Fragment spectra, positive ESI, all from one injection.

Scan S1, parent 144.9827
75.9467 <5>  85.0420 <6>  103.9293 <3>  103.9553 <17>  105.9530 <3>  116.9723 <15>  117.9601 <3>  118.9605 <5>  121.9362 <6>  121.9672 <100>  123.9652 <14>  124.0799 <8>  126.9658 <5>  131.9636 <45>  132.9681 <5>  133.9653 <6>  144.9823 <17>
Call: Reads as inorganic or metal-containing ion. Confidence 0.80. Retention 532 s.

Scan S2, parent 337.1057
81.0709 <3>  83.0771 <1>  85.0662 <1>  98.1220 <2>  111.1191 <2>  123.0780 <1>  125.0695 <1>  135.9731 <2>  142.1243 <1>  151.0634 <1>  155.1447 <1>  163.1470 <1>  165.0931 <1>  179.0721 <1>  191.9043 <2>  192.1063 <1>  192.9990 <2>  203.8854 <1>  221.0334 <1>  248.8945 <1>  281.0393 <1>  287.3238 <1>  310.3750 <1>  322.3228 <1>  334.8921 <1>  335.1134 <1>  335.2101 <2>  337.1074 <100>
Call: Best ion formula, uncertain: C18H18NaO5+. A better scan would help confirm this. Retention 508 s.

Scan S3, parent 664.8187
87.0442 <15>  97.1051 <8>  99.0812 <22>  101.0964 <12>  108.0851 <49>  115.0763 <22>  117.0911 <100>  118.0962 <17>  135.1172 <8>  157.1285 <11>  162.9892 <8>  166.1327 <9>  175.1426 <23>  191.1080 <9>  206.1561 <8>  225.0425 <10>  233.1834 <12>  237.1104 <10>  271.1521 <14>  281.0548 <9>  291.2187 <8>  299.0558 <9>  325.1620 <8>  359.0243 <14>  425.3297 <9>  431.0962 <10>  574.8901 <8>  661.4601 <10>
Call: Small ions: 135.1172 C10H15+, 117.0911 C6H13O2+, 115.0763 C6H11O2+, 101.0964 C6H13O+, 99.0812 C6H11O+, 87.0442 C4H7O2+. Retention 511 s.

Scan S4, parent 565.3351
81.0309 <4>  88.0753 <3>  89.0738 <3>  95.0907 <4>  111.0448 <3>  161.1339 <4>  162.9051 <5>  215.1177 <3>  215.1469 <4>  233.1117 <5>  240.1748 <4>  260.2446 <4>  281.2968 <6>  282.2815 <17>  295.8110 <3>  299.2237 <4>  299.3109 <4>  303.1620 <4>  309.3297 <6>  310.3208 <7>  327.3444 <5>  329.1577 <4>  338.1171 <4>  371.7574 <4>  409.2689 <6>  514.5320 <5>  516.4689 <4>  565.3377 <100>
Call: Small ions: 111.0448 C6H7O2+. Retention 529 s.

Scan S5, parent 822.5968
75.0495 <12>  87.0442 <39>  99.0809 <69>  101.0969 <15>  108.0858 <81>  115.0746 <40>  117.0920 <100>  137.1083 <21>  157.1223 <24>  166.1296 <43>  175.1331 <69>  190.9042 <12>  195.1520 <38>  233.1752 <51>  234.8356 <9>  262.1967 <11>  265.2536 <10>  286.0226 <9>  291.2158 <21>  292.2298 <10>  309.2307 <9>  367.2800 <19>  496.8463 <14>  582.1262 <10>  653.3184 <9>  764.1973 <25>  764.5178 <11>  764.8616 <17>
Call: Small ions: 137.1083 C8H13N2+, 117.0920 C6H13O2+, 101.0969 C6H13O+, 99.0809 C6H11O+, 87.0442 C4H7O2+. Retention 532 s.

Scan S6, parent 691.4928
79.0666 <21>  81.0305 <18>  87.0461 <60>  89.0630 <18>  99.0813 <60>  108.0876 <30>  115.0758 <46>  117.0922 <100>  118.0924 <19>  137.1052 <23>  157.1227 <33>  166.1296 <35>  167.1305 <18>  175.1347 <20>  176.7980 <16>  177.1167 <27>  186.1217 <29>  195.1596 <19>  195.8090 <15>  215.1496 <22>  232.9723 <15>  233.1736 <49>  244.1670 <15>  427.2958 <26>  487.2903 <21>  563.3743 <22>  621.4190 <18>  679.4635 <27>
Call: Best ion formula, uncertain: C42H68NaO6+. Another ion of the same compound would help confirm this. Much of the strong signal is not assigned to this ion. Retention 536 s.

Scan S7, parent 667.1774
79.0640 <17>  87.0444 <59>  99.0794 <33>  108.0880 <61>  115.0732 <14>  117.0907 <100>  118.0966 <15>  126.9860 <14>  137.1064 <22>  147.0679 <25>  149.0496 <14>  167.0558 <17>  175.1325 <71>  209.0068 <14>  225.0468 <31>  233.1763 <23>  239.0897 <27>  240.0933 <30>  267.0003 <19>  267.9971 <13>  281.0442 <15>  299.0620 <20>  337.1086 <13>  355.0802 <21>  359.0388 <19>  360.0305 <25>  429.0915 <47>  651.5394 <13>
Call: Reads as siloxane background ion. A better scan would help confirm this. Confidence 0.93. Retention 509 s.

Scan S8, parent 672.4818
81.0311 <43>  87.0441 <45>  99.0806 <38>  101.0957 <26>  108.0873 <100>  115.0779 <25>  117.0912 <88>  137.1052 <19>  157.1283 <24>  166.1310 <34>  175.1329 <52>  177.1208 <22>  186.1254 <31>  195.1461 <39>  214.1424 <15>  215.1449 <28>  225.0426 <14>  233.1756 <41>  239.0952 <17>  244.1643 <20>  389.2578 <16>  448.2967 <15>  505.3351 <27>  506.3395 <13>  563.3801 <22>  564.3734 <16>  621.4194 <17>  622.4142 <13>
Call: Small ions: 117.0912 C6H13O2+, 99.0806 C6H11O+, 87.0441 C4H7O2+. Retention 510 s.

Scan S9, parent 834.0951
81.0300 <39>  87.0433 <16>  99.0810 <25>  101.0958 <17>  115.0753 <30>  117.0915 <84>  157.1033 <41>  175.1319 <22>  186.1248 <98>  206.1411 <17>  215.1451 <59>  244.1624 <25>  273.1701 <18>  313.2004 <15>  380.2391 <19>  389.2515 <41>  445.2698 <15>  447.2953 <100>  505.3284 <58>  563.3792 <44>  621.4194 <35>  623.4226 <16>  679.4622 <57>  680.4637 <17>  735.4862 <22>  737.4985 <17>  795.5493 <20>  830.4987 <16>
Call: Small ions: 117.0915 C6H13O2+, 99.0810 C6H11O+. Retention 531 s.

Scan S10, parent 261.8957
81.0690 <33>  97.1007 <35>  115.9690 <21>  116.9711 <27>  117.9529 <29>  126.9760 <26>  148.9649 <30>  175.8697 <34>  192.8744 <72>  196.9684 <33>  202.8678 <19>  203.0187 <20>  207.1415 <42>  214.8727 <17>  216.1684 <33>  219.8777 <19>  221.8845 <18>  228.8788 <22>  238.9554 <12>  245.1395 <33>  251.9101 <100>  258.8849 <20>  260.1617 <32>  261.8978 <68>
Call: Reads as inorganic or metal-containing ion. Confidence 0.65. Retention 537 s.

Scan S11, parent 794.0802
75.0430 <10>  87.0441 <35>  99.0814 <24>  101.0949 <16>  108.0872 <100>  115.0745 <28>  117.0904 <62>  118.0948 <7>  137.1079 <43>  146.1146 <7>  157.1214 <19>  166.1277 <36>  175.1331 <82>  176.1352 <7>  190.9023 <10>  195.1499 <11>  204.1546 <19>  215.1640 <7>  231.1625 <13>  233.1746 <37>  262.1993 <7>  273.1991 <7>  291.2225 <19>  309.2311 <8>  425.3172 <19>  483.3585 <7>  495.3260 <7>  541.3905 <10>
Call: Small ions: 137.1079 C8H13N2+, 99.0814 C6H11O+, 87.0441 C4H7O2+. Retention 521 s.

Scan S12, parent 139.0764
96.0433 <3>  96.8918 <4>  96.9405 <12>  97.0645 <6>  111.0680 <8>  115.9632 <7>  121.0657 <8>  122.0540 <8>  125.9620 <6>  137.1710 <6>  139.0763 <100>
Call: Ion formula C8H11O2+; adduct and structure open. A better scan would help confirm this. Retention 525 s.

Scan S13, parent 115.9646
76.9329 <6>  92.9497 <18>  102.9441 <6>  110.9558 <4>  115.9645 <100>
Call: Reads as inorganic or metal-containing ion. Confidence 0.80. Retention 517 s.

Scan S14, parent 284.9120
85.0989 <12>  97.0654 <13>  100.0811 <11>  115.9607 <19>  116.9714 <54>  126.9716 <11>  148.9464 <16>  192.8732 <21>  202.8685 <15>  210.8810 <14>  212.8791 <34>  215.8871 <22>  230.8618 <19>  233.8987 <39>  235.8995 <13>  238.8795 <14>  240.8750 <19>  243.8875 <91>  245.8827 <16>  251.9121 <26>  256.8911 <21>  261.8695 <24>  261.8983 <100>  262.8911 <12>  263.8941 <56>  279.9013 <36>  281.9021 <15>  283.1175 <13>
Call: Reads as inorganic or metal-containing ion. Confidence 0.65. Retention 523 s.

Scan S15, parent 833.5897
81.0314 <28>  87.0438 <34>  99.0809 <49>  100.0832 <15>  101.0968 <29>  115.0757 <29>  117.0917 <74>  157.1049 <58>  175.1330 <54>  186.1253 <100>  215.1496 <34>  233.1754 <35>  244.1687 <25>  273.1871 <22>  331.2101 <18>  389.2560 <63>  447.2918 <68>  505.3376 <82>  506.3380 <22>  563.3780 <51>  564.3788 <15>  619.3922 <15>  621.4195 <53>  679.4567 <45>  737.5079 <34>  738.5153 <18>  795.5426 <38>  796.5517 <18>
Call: Small ions: 117.0917 C6H13O2+, 115.0757 C6H11O2+, 101.0968 C6H13O+, 99.0809 C6H11O+, 87.0438 C4H7O2+. Retention 533 s.

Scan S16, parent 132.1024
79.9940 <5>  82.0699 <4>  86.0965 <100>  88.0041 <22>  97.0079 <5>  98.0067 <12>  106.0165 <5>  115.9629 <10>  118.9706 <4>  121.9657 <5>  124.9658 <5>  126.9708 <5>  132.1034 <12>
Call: Tentatively Leucine, CC(C)CC(N)C(=O)O or a related isomer (C6H13NO2, [M+H]+). Confidence 0.51. Retention 523 s.
Annotated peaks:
  86.0965 C5H12N+ (CH2O2 lost)
  132.1034 C6H14NO2+ precursor
Candidates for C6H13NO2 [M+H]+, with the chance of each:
  51% Leucine, CC(C)CC(N)C(=O)O
  7% Isoleucine, CCC(C)C(N)C(=O)O
  42% something else

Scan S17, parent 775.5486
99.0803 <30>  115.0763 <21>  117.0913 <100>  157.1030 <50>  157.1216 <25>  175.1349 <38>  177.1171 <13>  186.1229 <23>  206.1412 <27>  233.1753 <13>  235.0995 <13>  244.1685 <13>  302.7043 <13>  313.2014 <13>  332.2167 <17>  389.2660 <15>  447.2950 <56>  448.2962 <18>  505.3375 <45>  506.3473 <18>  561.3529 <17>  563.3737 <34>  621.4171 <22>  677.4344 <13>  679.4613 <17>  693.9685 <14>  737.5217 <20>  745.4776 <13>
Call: Small ions: 117.0913 C6H13O2+, 115.0763 C6H11O2+. Retention 507 s.

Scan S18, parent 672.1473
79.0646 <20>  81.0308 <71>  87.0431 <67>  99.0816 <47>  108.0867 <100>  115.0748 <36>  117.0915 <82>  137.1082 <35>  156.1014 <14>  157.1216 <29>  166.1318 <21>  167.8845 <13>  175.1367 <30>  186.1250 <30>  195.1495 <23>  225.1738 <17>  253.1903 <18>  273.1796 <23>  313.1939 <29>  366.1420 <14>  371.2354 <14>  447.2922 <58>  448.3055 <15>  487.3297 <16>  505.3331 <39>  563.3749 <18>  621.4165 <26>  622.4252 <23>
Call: Small ions: 137.1082 C8H13N2+, 117.0915 C6H13O2+. Retention 512 s.

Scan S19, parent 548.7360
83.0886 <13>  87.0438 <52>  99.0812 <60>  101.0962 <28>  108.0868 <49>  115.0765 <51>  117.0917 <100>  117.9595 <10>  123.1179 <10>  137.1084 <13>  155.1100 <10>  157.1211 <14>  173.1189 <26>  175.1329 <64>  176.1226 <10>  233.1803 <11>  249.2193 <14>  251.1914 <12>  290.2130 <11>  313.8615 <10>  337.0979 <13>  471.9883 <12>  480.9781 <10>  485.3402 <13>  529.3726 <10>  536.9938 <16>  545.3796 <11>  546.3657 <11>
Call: Small ions: 137.1084 C8H13N2+, 123.1179 C9H15+, 117.0917 C6H13O2+, 101.0962 C6H13O+, 99.0812 C6H11O+, 87.0438 C4H7O2+. Retention 536 s.

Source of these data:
Sample origin: Homo sapiens
Mass spectrometer: maXis
Sample metadata: recent antibiotic use: <1 month; material: stool; extract: ethanol extraction
Dataset: CMI - UVA Fecal Metabolomics 10.11.2018
